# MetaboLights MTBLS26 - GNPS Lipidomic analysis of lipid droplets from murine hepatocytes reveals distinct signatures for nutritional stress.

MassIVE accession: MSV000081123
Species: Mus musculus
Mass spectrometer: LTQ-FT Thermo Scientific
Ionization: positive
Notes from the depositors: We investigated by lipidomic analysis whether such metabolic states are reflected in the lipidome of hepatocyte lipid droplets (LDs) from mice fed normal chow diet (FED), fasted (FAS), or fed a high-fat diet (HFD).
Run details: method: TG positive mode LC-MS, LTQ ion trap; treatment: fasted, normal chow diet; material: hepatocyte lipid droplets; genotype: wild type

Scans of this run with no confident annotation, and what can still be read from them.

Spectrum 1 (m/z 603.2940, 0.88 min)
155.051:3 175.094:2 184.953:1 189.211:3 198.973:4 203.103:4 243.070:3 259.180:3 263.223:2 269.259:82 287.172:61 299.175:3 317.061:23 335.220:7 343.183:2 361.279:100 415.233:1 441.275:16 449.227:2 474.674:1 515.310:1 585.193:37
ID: Ion formula probably C29H48O11P+. Some main peaks are unassigned, so the spectrum may be mixed.

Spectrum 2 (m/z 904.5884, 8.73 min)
287.076:48[C12H15O8+] 313.000:5 549.225:11 594.364:6 599.518:100[C36H72O4P+] 603.364:5[C31H56O9P+] 604.512:19 622.410:20[C31H61NO9P+] 719.512:31 808.592:13 816.674:16 817.364:28 835.743:27 845.321:15 869.039:14 886.427:33
ID: A weak lead: PI 38:4, C47H83O13P, [M+NH4]+.

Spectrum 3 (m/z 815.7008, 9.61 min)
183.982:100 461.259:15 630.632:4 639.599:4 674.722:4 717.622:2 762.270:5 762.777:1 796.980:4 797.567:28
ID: Ion formula probably C47H96N2O6P+. Some main peaks are unassigned, so the spectrum may be mixed.

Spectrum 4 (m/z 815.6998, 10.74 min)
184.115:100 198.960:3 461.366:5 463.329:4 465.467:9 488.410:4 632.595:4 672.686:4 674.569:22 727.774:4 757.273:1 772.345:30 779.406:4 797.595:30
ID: Ion formula probably C47H96N2O6P+. Some main peaks are unassigned, so the spectrum may be mixed.

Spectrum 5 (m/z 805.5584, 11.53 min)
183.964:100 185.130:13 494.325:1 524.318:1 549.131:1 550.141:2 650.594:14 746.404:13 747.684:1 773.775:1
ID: A weak lead: PC 38:7, C46H78NO8P, [M+H]+. What was isolated is the M+1 isotope of that ion.

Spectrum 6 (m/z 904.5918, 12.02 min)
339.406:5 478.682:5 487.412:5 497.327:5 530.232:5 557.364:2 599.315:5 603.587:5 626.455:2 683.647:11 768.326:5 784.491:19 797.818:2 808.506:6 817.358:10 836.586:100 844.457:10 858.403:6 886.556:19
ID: Ion formula probably C47H87NO13P+.

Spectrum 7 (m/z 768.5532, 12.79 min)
183.970:15 340.315:1 341.298:7 599.480:13 627.401:100[C34H60O8P+ (loss of C9H19N)] 670.781:1 725.422:5
ID: Ion formula probably C43H79NO8P+.

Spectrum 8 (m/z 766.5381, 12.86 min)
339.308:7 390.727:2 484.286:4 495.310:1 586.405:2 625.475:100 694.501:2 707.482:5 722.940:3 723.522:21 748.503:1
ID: Ion formula probably C43H77NO8P+. This scan alone may not settle the call.

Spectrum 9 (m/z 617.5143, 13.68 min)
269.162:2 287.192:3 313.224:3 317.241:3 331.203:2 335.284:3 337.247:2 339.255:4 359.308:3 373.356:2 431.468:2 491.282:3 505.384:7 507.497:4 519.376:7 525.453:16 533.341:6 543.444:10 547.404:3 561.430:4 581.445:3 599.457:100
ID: Ion formula probably C39H69O5+. Some main peaks are unassigned, so the spectrum may be mixed.

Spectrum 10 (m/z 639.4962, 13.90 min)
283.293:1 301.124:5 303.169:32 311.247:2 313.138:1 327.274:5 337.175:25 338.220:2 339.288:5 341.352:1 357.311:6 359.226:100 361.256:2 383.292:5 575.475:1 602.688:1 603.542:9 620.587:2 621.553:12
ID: Ion formula probably C41H67O5+. Another ion of the same compound would help confirm this. Some main peaks are unassigned, so the spectrum may be mixed.

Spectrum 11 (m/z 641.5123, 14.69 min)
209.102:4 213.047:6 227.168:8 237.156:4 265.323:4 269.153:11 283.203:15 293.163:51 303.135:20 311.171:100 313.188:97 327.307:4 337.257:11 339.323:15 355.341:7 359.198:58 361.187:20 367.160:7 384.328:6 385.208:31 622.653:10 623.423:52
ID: Ion formula probably C39H70NaO5+. Another ion of the same compound would help confirm this. Some main peaks are unassigned, so the spectrum may be mixed.

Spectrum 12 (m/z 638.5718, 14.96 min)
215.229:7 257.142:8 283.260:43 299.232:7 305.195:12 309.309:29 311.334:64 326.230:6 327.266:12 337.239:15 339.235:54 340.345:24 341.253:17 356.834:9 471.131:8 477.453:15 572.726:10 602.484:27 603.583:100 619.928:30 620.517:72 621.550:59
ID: Ion formula probably C39H76NO5+. Some main peaks are unassigned, so the spectrum may be mixed.

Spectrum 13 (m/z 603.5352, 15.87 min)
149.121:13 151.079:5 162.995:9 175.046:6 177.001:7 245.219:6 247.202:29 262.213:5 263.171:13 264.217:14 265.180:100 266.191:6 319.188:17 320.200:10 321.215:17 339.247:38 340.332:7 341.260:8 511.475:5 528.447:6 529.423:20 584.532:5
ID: Ion formula probably C39H71O4+.

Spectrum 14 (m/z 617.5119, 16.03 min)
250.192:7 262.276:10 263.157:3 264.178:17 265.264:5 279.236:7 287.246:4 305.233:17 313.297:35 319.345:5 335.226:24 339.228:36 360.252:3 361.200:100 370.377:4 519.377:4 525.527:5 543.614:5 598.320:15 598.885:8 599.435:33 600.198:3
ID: Ion formula probably C37H70NaO5+. Another ion of the same compound would help confirm this. Some main peaks are unassigned, so the spectrum may be mixed.

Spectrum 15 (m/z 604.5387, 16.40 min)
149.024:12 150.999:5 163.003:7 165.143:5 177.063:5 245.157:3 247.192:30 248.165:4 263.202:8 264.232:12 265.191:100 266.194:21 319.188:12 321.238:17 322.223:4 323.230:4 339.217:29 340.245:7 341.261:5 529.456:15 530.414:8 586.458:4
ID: Ion formula probably C39H71O4+. What was isolated is the M+1 isotope of that ion.

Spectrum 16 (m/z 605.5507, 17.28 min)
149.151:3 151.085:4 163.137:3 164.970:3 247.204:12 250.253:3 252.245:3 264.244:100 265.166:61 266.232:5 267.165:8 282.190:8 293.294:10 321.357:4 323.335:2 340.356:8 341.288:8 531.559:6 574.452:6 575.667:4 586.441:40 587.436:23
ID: Ion formula probably C39H73O4+.

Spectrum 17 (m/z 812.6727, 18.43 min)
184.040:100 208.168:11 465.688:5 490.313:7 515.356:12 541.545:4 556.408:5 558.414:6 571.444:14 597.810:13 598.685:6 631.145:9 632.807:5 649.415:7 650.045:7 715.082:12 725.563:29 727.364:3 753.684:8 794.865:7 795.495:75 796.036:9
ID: Ion formula probably C51H90NO6+. This scan alone may not settle the call.

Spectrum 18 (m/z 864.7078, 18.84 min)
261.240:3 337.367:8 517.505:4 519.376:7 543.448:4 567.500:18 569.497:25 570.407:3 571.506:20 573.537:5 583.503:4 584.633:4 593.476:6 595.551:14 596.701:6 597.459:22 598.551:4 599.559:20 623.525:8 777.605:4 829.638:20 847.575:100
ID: Ion formula probably C55H94NO6+. Some main peaks are unassigned, so the spectrum may be mixed.

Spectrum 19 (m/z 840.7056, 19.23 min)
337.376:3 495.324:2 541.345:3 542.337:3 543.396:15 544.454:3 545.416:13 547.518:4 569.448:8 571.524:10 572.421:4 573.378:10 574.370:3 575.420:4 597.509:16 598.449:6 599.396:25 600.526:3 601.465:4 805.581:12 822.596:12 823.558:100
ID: Ion formula probably C53H94NO6+. Some main peaks are unassigned, so the spectrum may be mixed.

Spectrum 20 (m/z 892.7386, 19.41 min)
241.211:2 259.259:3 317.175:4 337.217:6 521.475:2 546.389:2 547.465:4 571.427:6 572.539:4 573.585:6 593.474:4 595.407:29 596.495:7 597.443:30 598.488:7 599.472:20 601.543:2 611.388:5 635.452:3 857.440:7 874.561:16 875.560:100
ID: Ion formula probably C57H98NO6+. Some main peaks are unassigned, so the spectrum may be mixed.

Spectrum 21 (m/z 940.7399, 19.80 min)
224.268:8 253.099:10[C20H13+] 259.094:15[C15H15O4+] 283.224:11 311.328:15[C21H43O+] 335.150:15[C18H23O6+] 337.228:32 339.287:17[C21H39O3+] 367.120:11 415.099:10 521.362:22[C34H49O4+] 595.452:100[C42H59O2+] 596.927:24 597.505:15 619.178:15 619.743:24 637.354:11 645.516:12 647.614:32[C46H79O+] 669.620:15[C45H81O3+] 905.474:27 923.666:91
ID: Ion formula probably C61H98NO6+.

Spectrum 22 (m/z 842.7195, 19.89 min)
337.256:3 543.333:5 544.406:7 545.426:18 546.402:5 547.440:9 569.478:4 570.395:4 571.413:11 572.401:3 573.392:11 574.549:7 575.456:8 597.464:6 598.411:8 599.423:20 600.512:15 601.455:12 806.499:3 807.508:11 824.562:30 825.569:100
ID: Ion formula probably C53H96NO6+. This scan alone may not settle the call. Some main peaks are unassigned, so the spectrum may be mixed.
